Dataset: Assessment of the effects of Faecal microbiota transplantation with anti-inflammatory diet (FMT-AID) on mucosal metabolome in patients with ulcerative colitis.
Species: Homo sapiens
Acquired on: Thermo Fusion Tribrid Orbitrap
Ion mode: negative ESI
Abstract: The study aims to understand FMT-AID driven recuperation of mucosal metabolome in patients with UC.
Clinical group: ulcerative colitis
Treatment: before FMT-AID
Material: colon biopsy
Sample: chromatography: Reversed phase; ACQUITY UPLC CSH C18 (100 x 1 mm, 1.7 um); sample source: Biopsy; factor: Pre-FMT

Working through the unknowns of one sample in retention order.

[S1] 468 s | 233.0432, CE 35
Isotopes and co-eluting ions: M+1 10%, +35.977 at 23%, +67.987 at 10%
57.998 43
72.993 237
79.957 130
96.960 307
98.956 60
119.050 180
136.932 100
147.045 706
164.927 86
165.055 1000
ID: C10H10NaO5-; most likely C9H10O3 as [M-H+HCOONa]-. No structure assigned. Another ion of the same compound would help confirm this. (p = 0.89).
Fragment ions: m/z 72.993 C2HO3- loss of C8H9NaO2; m/z 119.050 C8H7O- loss of C2H3NaO4; m/z 147.045 C9H7O2- loss of CH3NaO3; m/z 165.055 C9H9O3- loss of CHNaO2

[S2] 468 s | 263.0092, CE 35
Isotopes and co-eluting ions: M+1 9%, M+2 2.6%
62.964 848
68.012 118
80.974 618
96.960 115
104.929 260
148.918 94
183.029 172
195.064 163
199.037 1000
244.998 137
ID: Precursor loses H2O to 244.998. Ranked ion formulas (unconfirmed): C5H13O8P2-, score 0.93. Top candidate: [M-H]- of C5H14O8P2. Assuming C5H13O8P2-: assigned ions: 244.998 C5H11O7P2-, 80.974 H2O3P-. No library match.

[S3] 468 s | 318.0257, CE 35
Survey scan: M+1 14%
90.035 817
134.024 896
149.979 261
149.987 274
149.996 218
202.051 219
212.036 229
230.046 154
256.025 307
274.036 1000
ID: C14H8NO8-; most likely C14H9NO8 as [M-H]-. No structure assigned. (p = 0.85).
Fragment ions: m/z 90.035 C6H4N-; m/z 134.024 C7H4NO2- loss of C7H4O6; m/z 202.051 C11H8NO3- loss of C3O5; m/z 230.046 C12H8NO4- loss of C2O4; m/z 274.036 C13H8NO6- loss of CO2

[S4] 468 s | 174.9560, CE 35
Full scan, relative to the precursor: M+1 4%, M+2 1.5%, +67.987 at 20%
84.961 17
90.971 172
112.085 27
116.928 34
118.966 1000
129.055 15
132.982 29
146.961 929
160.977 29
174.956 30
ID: Likely calcium adduct ion: CaC3H3O6-. (p = 0.89)

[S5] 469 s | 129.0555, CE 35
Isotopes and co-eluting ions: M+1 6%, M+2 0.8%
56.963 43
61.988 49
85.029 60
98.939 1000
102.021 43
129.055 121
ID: Best ion formula, uncertain: C6H9O3-. Possibly formed in the source. Some main peaks are unassigned, so the spectrum may be mixed.

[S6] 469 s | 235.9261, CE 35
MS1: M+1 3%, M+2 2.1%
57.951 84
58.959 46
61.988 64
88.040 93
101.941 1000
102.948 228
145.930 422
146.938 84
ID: Reads as inorganic or metal-containing ion. (p = 0.80)

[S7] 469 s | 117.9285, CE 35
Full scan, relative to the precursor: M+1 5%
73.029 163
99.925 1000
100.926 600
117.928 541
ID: Reads as inorganic or metal-containing ion. (p = 0.80)

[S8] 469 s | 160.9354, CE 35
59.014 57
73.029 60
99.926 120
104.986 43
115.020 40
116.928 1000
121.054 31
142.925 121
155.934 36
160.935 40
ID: Reads as inorganic or metal-containing ion. (p = 0.80)
